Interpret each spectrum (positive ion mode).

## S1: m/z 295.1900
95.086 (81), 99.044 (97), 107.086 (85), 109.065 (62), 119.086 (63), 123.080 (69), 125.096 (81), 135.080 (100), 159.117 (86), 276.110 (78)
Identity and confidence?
Ion C17H27O4+, likely [M+H]+ of C17H26O4; structure open. (p = 0.82). Observed at 166 s.
Fragment ions: 95.086 = C7H11+; 99.044 = C5H7O2+ (C12H20O2 lost); 107.086 = C8H11+ (C9H16O4 lost); 109.065 = C7H9O+ (C10H18O3 lost); 119.086 = C9H11+ (C8H16O4 lost); 125.096 = C8H13O+ (C9H14O3 lost); 135.080 = C9H11O+ (C8H16O3 lost); 159.117 = C12H15+ (C5H12O4 lost)

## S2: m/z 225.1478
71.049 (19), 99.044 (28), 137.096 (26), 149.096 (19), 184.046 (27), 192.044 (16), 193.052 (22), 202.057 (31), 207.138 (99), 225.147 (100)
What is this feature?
Neutral losses: H2O to 207.138. By mass alone: 71.049 C4H7O+. Observed at 166 s.

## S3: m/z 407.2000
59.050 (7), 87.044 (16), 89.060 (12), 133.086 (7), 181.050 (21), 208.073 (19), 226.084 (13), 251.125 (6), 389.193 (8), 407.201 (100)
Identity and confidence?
By mass alone: 89.060 C4H9O2+, 87.044 C4H7O2+, 59.050 C3H7O+. Possible markers: 89.060 (polyethylene glycol unit). Observed at 189 s.

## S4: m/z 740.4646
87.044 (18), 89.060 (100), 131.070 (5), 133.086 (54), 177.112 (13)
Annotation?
[M+NH4]+ of C32H66O17, probably HO-PEG16-OH, OCCOCCOCCOCCOCCOCCOCCOCCOCCOCCOCCOCCOCCOCCOCCOCCO. (p = 0.84). Observed at 159 s.
Fragment ions: 87.044 = C4H7O2+; 89.060 = C4H9O2+ from *CCOCCO; 131.070 = C6H11O3+; 133.086 = C6H13O3+ from *CCOCCOCCO; 177.112 = C8H17O4+ from *CCOCCOCCOCCO
Ranked candidates for C32H66O17 [M+NH4]+: HO-PEG16-OH, OCCOCCOCCOCCOCCOCCOCCOCCOCCOCCOCCOCCOCCOCCOCCOCCO: 0.84; something else: 0.16

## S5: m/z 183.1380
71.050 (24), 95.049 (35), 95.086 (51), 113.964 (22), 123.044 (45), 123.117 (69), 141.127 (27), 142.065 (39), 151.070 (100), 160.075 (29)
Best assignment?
Ion C11H19O2+, likely [M+H]+ of C11H18O2; structure open. (p = 0.82). Observed at 152 s.
Fragment ions: 71.050 = C4H7O+ (C7H12O lost); 95.049 = C6H7O+ (C5H12O lost); 95.086 = C7H11+ (C4H8O2 lost); 123.117 = C9H15+ (C2H4O2 lost); 141.127 = C9H17O+ (C2H2O lost)

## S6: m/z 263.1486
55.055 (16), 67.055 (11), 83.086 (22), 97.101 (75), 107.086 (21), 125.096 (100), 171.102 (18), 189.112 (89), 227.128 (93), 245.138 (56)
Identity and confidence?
Probably MG 9:1;O2, C12H22O6, as [M+H]+. (p = 0.78). Observed at 159 s.
Fragment ions: 55.055 = C4H7+; 67.055 = C5H7+ (C7H16O6 lost); 83.086 = C6H11+ (C6H12O6 lost); 97.101 = C7H13+ (C5H10O6 lost); 107.086 = C8H11+ (C4H12O6 lost); 125.096 = C8H13O+ (C4H10O5 lost); 171.102 = C9H15O3+ (C3H8O3 lost); 189.112 = C9H17O4+ (C3H6O2 lost); 227.128 = C12H19O4+ (2 H2O lost); 245.138 = C12H21O5+ (H2O lost)

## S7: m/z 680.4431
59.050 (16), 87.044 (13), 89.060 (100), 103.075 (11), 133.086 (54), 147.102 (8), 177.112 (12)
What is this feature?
Ion C30H66NO15+, likely [M+NH4]+ of C30H62O15; structure open. (p = 0.86). Observed at 170 s.
Fragment ions: 59.050 = C3H7O+; 87.044 = C4H7O2+; 89.060 = C4H9O2+; 103.075 = C5H11O2+; 133.086 = C6H13O3+; 147.102 = C7H15O3+; 177.112 = C8H17O4+
Ranked candidates for C30H62O15 [M+NH4]+: CCOCCOCCOCCOCCOCCOCCOCCOCCOCCOCCOCCOCCOCCOCCO: 0.43; OCCOCCOCCOCCOCCOCCOCCCCOCCOCCOCCOCCOCCOCCOCCO: 0.17; something else: 0.40

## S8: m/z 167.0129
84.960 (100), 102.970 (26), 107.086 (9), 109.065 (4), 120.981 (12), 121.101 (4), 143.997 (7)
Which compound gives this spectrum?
Reads as inorganic or metal-containing ion. (p = 0.80). Observed at 181 s.

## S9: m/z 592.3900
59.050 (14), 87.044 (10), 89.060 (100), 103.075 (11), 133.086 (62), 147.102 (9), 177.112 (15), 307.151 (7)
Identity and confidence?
Ion C26H58NO13+, likely [M+NH4]+ of C26H54O13; structure open. (p = 0.74). Observed at 164 s.
Fragment ions: 59.050 = C3H7O+; 87.044 = C4H7O2+; 89.060 = C4H9O2+; 103.075 = C5H11O2+; 133.086 = C6H13O3+; 147.102 = C7H15O3+; 177.112 = C8H17O4+
Ranked candidates for C26H54O13 [M+NH4]+: CCOCCOCCOCCOCCOCCOCCOCCOCCOCCOCCOCCOCCO: 0.43; OCCOCCOCCOCCOCCOCCCCOCCOCCOCCOCCOCCOCCO: 0.05; something else: 0.52

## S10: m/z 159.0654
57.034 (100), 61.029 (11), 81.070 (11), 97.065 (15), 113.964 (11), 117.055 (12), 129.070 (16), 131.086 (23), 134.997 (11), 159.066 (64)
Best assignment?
Ion C7H11O4+, likely [M+H]+ of C7H10O4; structure open. (p = 0.76). Observed at 154 s.
Fragment ions: 57.034 = C3H5O+ (C4H6O3 lost); 61.029 = C2H5O2+ (C5H6O2 lost); 81.070 = C6H9+ (CH2O4 lost); 97.065 = C6H9O+ (CH2O3 lost); 117.055 = C5H9O3+ (C2H2O lost); 159.066 = C7H11O4+ (precursor)
Ranked candidates: Glyceryl diacetate, CC(=O)OCC(CO)OC(C)=O as [M+H-H2O]+: 0.10; (3-acetyloxy-2-hydroxypropyl) acetate, CC(=O)OCC(O)COC(C)=O as [M+H-H2O]+: 0.07; [(E)-3-acetyloxyprop-2-enyl] acetate, CC(=O)OC=CCOC(C)=O as [M+H]+: 0.03; 2-acetyloxyprop-1-enyl acetate, CC(=O)OC=C(C)OC(C)=O as [M+H]+: 0.03; something else: 0.77

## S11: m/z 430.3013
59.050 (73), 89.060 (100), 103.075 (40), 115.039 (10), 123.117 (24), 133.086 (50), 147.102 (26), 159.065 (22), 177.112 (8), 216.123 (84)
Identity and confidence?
Best ion formula, uncertain: C19H44NO9+. (p = 0.81). Observed at 157 s.
Fragment ions: 59.050 = C3H7O+; 89.060 = C4H9O2+; 103.075 = C5H11O2+; 115.039 = C5H7O3+; 123.117 = C9H15+; 133.086 = C6H13O3+; 147.102 = C7H15O3+; 159.065 = C7H11O4+; 177.112 = C8H17O4+; 216.123 = C10H18NO4+

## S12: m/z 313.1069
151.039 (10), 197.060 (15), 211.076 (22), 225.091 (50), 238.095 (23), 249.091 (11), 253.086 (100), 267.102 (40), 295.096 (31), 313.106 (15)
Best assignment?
Ion C18H17O5+, likely [M+H]+ of C18H16O5; structure open. (p = 0.84). Observed at 161 s.
Fragment ions: 151.039 = C8H7O3+ (C10H10O2 lost); 197.060 = C13H9O2+ (C5H8O3 lost); 211.076 = C14H11O2+ (C4H6O3 lost); 225.091 = C15H13O2+ (C3H4O3 lost); 249.091 = C17H13O2+ (CH2O2 + H2O lost); 253.086 = C16H13O3+ (C2H4O2 lost); 267.102 = C17H15O3+ (CH2O2 lost); 295.096 = C18H15O4+ (H2O lost); 313.106 = C18H17O5+ (precursor)

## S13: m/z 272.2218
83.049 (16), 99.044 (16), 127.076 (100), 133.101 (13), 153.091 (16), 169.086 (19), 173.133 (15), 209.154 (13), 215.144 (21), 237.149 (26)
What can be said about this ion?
Ion C15H30NO3+, likely [M+NH4]+ of C15H26O3; structure open. (p = 0.81). Observed at 189 s.
Fragment ions: 83.049 = C5H7O+ (C10H23NO2 lost); 99.044 = C5H7O2+ (C10H23NO lost); 127.076 = C7H11O2+ (C8H19NO lost); 133.101 = C10H13+ (C5H17NO3 lost); 173.133 = C13H17+ (C2H13NO3 lost); 209.154 = C13H21O2+ (C2H9NO lost)

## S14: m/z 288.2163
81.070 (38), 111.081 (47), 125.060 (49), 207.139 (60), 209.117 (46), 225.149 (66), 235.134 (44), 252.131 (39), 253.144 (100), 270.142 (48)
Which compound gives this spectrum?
Best ion formula, uncertain: C15H30NO4+. A better scan would help confirm this. (p = 0.74). Observed at 161 s.
Fragment ions: 81.070 = C6H9+; 111.081 = C7H11O+ (C8H19NO3 lost); 125.060 = C7H9O2+ (C8H21NO2 lost); 207.139 = C13H19O2+ (C2H11NO2 lost); 225.149 = C13H21O3+ (C2H9NO lost)

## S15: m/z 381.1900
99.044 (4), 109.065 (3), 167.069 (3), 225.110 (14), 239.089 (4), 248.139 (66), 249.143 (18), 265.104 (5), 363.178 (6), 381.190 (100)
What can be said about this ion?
Best ion formula, uncertain: C18H30NaO7+. A better scan would help confirm this. (p = 0.72). Observed at 164 s.
Fragment ions: 99.044 = C5H7O2+; 109.065 = C7H9O+; 167.069 = C7H12NaO3+; 225.110 = C10H18NaO4+ (C8H12O3 lost); 239.089 = C10H16NaO5+ (C8H14O2 lost); 265.104 = C12H18NaO5+ (C6H12O2 lost); 363.178 = C18H28NaO6+ (H2O lost); 381.190 = C18H30NaO7+ (precursor)

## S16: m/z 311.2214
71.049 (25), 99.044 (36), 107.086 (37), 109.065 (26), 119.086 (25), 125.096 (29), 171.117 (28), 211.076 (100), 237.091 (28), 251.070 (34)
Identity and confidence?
The ion is C18H31O4+. (p = 1.00). Observed at 176 s.
Fragment ions: 71.049 = C4H7O+; 99.044 = C5H7O2+; 107.086 = C8H11+; 109.065 = C7H9O+; 119.086 = C9H11+ (C9H20O4 lost); 125.096 = C8H13O+ (C10H18O3 lost); 171.117 = C13H15+ (C5H16O4 lost)

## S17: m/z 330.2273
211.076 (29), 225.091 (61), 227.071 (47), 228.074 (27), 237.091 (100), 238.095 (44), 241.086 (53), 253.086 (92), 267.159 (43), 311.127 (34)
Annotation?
Best ion formula, uncertain: C17H32NO5+. Much of the strong signal is not assigned to this ion. Observed at 161 s.

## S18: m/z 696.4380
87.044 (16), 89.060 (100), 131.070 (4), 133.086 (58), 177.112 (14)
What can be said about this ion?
[M+NH4]+ of C30H62O16, probably HO-PEG15-OH, OCCOCCOCCOCCOCCOCCOCCOCCOCCOCCOCCOCCOCCOCCOCCO. (p = 0.89). Observed at 155 s.
Fragment ions: 87.044 = C4H7O2+; 89.060 = C4H9O2+ from *CCOCCO; 131.070 = C6H11O3+; 133.086 = C6H13O3+ from *CCOCCOCCO; 177.112 = C8H17O4+ from *CCOCCOCCOCCO
Ranked candidates for C30H62O16 [M+NH4]+: HO-PEG15-OH, OCCOCCOCCOCCOCCOCCOCCOCCOCCOCCOCCOCCOCCOCCOCCO: 0.89; something else: 0.11

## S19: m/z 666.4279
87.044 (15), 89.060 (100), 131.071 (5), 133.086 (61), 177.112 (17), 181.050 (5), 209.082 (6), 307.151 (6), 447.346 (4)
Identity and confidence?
Ion C29H64NO15+, likely [M+NH4]+ of C29H60O15; structure open. (p = 0.82). Observed at 162 s.
Fragment ions: 87.044 = C4H7O2+; 89.060 = C4H9O2+; 131.071 = C6H11O3+; 133.086 = C6H13O3+; 177.112 = C8H17O4+; 181.050 = C9H9O4+; 209.082 = C11H13O4+
Ranked candidates for C29H60O15 [M+NH4]+: COCCOCCOCCOCCOCCOCCOCCOCCOCCOCCOCCOCCOCCOCCO: 0.16; OCCOCCOCCOCCOCCOCCOCCCOCCOCCOCCOCCOCCOCCOCCO (in silico): 0.06; something else: 0.78

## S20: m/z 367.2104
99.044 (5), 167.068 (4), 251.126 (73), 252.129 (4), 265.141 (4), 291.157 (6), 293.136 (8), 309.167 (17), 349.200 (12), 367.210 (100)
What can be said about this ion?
Likely magnesium adduct ion: MgC16H36O5Cl+. (p = 0.67). Observed at 178 s.

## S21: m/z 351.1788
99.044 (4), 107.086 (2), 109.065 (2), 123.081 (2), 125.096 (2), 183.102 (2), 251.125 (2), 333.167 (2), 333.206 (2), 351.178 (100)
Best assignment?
Ion C17H28NaO6+, likely [M+Na]+ of C17H28O6; structure open. (p = 0.89). Observed at 158 s.
Fragment ions: 99.044 = C5H7O2+; 107.086 = C8H11+; 109.065 = C7H9O+; 125.096 = C8H13O+; 183.102 = C10H15O3+ (C7H13NaO3 lost); 251.125 = C12H20NaO4+ (C5H8O2 lost); 333.167 = C17H26NaO5+ (H2O lost); 351.178 = C17H28NaO6+ (precursor)

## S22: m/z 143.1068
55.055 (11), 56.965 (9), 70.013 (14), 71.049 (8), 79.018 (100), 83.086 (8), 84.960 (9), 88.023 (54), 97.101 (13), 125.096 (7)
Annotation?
Ion C8H15O2+, likely [M+H]+ of C8H14O2; structure open. Much of the strong signal is not assigned to this ion. Observed at 182 s.

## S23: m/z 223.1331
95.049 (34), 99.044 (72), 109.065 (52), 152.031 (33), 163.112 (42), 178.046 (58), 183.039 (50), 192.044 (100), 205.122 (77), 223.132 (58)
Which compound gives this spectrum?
The ion is C13H19O3+. (p = 0.99). Observed at 171 s.
Fragment ions: 95.049 = C6H7O+ (C7H12O2 lost); 99.044 = C5H7O2+ (C8H12O lost); 109.065 = C7H9O+ (C6H10O2 lost); 163.112 = C11H15O+ (C2H4O2 lost); 205.122 = C13H17O2+ (H2O lost); 223.132 = C13H19O3+ (precursor)
Ranked candidates for C13H18O3 [M+H]+: CC(=O)C=CC1C(C)(C)CC(=O)CC12CO2: 0.05; CC1=CC=C2OC(C)(O1)C(=O)CCC2(C)C: 0.05; something else: 0.90

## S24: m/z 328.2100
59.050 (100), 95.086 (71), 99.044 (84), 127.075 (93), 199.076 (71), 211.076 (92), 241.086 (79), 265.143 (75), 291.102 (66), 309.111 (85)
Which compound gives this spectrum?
Best ion formula, uncertain: C17H30NO5+. A better scan would help confirm this. (p = 0.81). Observed at 189 s.
Fragment ions: 59.050 = C3H7O+; 95.086 = C7H11+; 99.044 = C5H7O2+; 127.075 = C7H11O2+; 265.143 = C15H21O4+ (C2H9NO lost)

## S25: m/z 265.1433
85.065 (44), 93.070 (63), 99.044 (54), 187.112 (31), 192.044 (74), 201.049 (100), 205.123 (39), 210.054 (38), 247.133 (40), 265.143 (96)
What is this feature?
The ion is C15H21O4+. (p = 1.00). Observed at 188 s.
Fragment ions: 85.065 = C5H9O+ (C10H12O3 lost); 93.070 = C7H9+ (C8H12O4 lost); 99.044 = C5H7O2+ (C10H14O2 lost); 187.112 = C13H15O+ (C2H6O3 lost); 205.123 = C13H17O2+ (C2H4O2 lost); 247.133 = C15H19O3+ (H2O lost); 265.143 = C15H21O4+ (precursor)

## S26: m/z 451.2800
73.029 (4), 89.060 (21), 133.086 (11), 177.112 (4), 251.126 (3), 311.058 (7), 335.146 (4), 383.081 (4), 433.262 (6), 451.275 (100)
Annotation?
By mass alone: 89.060 C4H9O2+, 73.029 C3H5O2+. Possible markers: 89.060 (polyethylene glycol unit). Observed at 187 s.

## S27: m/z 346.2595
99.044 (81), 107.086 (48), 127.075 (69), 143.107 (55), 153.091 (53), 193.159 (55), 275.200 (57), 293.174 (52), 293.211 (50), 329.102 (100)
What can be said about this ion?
Ion C18H36NO5+, likely [M+NH4]+ of C18H32O5; structure open. (p = 0.86). Observed at 176 s.
Fragment ions: 99.044 = C5H7O2+; 107.086 = C8H11+; 127.075 = C7H11O2+; 143.107 = C8H15O2+; 153.091 = C9H13O2+ (C9H23NO3 lost); 275.200 = C18H27O2+ (H9NO3 lost); 293.211 = C18H29O3+ (2 H2O + NH3 lost)

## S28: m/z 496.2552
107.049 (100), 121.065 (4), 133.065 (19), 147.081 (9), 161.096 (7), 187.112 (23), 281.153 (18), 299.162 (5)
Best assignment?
Tentatively OCC1OC(OC(CCc2ccc(O)cc2)CC(O)CCc2ccc(O)cc2)C(O)C(O)C1O or a related isomer (C25H34O9, [M+NH4]+). (p = 0.52). Observed at 169 s.
Fragment ions: 107.049 = C7H7O+; 121.065 = C8H9O+; 133.065 = C9H9O+; 147.081 = C10H11O+; 161.096 = C11H13O+; 187.112 = C13H15O+
Ranked candidates for C25H34O9 [M+NH4]+: OCC1OC(OC(CCc2ccc(O)cc2)CC(O)CCc2ccc(O)cc2)C(O)C(O)C1O: 0.52; OCC1OC(OC(CCc2ccc(O)cc2)C(O)CCCc2ccc(O)cc2)C(O)C(O)C1O: 0.06; something else: 0.42

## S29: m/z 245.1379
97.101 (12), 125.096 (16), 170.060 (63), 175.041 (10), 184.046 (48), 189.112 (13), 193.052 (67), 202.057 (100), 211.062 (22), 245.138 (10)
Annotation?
Best ion formula, uncertain: C12H21O5+. A better scan would help confirm this. Much of the strong signal is not assigned to this ion. Observed at 162 s.

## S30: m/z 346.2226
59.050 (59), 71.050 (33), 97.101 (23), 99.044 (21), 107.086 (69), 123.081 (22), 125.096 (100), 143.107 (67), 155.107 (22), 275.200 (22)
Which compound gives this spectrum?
Ion C17H32NO6+, likely [M+NH4]+ of C17H28O6; structure open. (p = 0.85). Observed at 181 s.
Fragment ions: 59.050 = C3H7O+; 71.050 = C4H7O+; 97.101 = C7H13+; 99.044 = C5H7O2+; 107.086 = C8H11+; 125.096 = C8H13O+; 143.107 = C8H15O2+; 155.107 = C9H15O2+ (C8H17NO4 lost)

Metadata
Organism: Homo sapiens
MS platform: Q Exactive
Clinical group: healthy
Method: C18 positive ESI, Q Exactive
Material: vagina
Extract: ethanol-water (9:1)
Study: Amerindians UrbanizationGradient
